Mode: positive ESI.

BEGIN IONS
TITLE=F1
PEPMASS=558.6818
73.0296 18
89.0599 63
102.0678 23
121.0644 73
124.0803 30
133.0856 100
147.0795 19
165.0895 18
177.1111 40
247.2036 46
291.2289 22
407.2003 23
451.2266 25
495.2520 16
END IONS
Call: Low-mass fragments fit 89.0599 C4H9O2+, 73.0296 C3H5O2+. Often a marker: 89.0599 (polyethylene glycol unit); isomers are possible. Observed at 416 s.

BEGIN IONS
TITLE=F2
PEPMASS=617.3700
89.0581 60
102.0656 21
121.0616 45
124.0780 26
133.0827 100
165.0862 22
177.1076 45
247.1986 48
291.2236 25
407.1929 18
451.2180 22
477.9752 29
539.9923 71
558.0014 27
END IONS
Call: Low-mass fragments fit 124.0780 C7H10NO+. Observed at 414 s.

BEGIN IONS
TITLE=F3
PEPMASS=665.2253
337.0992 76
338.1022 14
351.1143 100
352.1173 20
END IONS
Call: Ranked ion formulas (unconfirmed): C28H41O18+ 0.13; C35H37O13+ 0.12. Observed at 383 s.

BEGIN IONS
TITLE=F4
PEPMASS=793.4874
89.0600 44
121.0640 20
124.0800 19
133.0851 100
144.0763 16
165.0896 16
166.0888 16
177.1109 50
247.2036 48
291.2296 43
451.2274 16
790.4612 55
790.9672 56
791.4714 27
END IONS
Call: Low-mass fragments fit 89.0600 C4H9O2+. Often a marker: 89.0600 (polyethylene glycol unit); isomers are possible. Observed at 416 s.

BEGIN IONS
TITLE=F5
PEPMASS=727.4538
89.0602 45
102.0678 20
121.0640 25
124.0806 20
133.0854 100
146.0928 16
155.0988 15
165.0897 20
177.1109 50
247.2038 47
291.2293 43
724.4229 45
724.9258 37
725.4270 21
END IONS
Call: Low-mass fragments fit 89.0602 C4H9O2+. Often a marker: 89.0602 (polyethylene glycol unit); isomers are possible. Observed at 416 s.

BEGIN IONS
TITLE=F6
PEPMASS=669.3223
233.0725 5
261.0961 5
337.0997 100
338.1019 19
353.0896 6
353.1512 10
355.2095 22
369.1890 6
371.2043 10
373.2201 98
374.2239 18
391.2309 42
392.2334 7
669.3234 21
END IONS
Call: Ranked ion formulas (unconfirmed): C37H50O9P+ 0.22. Observed at 375 s.

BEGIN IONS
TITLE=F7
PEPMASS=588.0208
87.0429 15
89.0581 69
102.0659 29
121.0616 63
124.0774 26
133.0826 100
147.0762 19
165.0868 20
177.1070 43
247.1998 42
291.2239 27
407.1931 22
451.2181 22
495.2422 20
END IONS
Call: Low-mass fragments fit 87.0429 C4H7O2+. Observed at 414 s.

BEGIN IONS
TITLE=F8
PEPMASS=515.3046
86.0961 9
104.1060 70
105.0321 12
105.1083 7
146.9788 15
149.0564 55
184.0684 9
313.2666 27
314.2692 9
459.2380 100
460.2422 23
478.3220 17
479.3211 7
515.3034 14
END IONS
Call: Low-mass fragments fit 104.1060 C5H14NO+, 86.0961 C5H12N+. Often a marker: 104.1060 (choline); isomers are possible. Observed at 392 s.

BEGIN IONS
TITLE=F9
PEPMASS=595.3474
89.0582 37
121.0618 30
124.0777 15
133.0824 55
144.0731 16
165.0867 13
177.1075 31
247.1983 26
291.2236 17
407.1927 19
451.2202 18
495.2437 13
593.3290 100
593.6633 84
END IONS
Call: Low-mass fragments fit 89.0582 C4H9O2+. Often a marker: 89.0582 (polyethylene glycol unit); isomers are possible. Observed at 414 s.

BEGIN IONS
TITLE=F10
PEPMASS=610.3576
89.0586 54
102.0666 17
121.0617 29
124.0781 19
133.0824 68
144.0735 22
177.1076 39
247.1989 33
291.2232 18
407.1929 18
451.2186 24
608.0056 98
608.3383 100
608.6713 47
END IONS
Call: Low-mass fragments fit 124.0781 C7H10NO+, 89.0586 C4H9O2+. Often a marker: 89.0586 (polyethylene glycol unit); isomers are possible. Observed at 415 s.

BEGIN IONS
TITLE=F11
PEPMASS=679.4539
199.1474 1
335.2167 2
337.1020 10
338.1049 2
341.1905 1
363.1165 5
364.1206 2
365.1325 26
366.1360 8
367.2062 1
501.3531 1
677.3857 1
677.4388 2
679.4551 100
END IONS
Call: Ranked ion formulas (unconfirmed): C35H68O10P+ 0.12. Observed at 356 s.

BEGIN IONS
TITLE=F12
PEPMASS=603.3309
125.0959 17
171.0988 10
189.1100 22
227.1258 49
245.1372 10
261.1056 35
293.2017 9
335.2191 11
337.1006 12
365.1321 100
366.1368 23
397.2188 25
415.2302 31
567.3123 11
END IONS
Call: Mass differences fit 2 H2O to 567.3123. Observed at 353 s.

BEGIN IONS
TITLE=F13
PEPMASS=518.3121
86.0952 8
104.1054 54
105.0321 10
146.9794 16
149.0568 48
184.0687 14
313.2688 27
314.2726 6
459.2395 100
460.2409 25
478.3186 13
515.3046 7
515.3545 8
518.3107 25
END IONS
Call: Mass differences fit C3H9N to 459.2395. Low-mass fragments fit 86.0952 C5H12N+. Observed at 392 s.

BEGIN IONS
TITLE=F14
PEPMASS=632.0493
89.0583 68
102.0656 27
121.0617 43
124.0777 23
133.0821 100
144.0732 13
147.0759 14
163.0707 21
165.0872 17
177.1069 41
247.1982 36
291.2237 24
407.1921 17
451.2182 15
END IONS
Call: Low-mass fragments fit 89.0583 C4H9O2+. Often a marker: 89.0583 (polyethylene glycol unit); isomers are possible. Observed at 412 s.

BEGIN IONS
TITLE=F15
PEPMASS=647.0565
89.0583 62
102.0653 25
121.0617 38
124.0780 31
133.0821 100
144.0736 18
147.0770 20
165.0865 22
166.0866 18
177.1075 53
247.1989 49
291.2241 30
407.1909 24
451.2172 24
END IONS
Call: Low-mass fragments fit 124.0780 C7H10NO+, 89.0583 C4H9O2+. Often a marker: 89.0583 (polyethylene glycol unit); isomers are possible. Observed at 413 s.

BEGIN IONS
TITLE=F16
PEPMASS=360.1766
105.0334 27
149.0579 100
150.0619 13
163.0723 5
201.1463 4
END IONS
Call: The ion is C20H26NO5+. A better scan would help confirm this. Much of the strong signal is not assigned to this ion. Observed at 362 s.

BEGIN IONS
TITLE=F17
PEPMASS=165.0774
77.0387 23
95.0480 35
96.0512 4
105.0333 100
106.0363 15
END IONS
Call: Ranked ion formulas (unconfirmed): C7H9N4O+ 0.78. Top candidate: [M+H]+ of C7H8N4O. Observed at 405 s.

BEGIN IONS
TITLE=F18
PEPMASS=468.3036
86.0965 7 C5H12N+
104.1066 20 C5H14NO+
124.9993 8 C2H6O4P+
184.0719 100 C5H15NO4P+
185.0754 4
261.1086 6 C8H22O7P+
285.2382 7
450.2962 4
468.3065 18 C22H47NO7P+ (precursor)
END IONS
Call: Best ion formula, uncertain: C22H47NO7P+. A better scan would help confirm this. Observed at 355 s.

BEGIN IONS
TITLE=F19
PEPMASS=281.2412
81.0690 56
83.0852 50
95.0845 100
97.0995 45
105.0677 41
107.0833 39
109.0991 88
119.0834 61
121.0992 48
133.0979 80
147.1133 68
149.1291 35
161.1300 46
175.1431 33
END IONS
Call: No confident match or formula. Observed at 407 s.

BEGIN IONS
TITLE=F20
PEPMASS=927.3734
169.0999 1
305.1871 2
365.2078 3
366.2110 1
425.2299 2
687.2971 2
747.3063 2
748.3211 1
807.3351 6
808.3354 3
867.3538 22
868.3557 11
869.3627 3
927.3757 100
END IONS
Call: Mass differences fit C2H4O2 to 867.3538, C6H12O6 to 747.3063. Observed at 354 s.

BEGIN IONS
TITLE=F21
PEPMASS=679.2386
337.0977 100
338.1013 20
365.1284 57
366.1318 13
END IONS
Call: Ranked ion formulas (unconfirmed): C36H39O13+ 0.18. Observed at 396 s.

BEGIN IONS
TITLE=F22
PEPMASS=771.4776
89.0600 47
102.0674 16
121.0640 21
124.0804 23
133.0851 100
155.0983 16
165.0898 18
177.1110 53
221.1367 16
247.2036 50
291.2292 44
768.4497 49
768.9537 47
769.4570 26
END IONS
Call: Low-mass fragments fit 89.0600 C4H9O2+. Often a marker: 89.0600 (polyethylene glycol unit); isomers are possible. Observed at 416 s.

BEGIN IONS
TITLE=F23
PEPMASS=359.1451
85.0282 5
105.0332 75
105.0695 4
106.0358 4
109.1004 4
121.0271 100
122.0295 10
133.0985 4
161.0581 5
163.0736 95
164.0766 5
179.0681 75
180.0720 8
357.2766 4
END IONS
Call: The ion is C20H23O6+. A better scan would help confirm this. Much of the strong signal is not assigned to this ion. Observed at 354 s.

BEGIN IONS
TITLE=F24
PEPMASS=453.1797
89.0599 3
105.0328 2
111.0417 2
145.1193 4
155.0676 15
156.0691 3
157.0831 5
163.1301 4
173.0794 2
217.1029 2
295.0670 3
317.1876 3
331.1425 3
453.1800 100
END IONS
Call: Low-mass fragments fit 89.0599 C4H9O2+. Often a marker: 89.0599 (polyethylene glycol unit); isomers are possible. Observed at 402 s.

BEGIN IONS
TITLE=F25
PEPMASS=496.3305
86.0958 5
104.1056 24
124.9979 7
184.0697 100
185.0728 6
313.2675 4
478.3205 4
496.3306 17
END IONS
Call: Low-mass fragments fit 104.1056 C5H14NO+, 86.0958 C5H12N+. Often a marker: 104.1056 (choline); isomers are possible. Observed at 393 s.

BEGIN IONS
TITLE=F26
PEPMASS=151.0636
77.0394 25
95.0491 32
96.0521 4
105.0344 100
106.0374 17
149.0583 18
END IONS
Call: C6H7N4O+; most likely C6H6N4O as [M+H]+. No structure assigned. A better scan would help confirm this. Observed at 360 s.

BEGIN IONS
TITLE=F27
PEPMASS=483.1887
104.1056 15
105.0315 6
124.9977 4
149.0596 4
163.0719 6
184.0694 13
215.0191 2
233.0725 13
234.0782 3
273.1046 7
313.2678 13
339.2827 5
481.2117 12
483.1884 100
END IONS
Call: Low-mass fragments fit 104.1056 C5H14NO+. Often a marker: 104.1056 (choline); isomers are possible. Observed at 400 s.

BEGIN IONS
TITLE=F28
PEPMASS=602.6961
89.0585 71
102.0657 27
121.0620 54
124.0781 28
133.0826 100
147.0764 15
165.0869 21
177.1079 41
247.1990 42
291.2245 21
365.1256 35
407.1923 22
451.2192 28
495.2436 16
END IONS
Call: Low-mass fragments fit 124.0781 C7H10NO+, 89.0585 C4H9O2+. Often a marker: 89.0585 (polyethylene glycol unit); isomers are possible. Observed at 414 s.

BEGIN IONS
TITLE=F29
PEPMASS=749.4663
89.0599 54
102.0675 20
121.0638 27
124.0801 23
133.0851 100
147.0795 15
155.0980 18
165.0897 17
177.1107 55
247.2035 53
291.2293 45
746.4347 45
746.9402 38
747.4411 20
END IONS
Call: Low-mass fragments fit 89.0599 C4H9O2+. Often a marker: 89.0599 (polyethylene glycol unit); isomers are possible. Observed at 415 s.

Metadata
Source: Homo sapiens
Instrument: maXis
Preparation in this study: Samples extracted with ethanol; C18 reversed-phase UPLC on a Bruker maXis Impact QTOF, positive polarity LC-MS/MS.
Method: C18 RP-UPLC maXis Impact positive mode
Material: feces
Clinical group: healthy late preterm infant
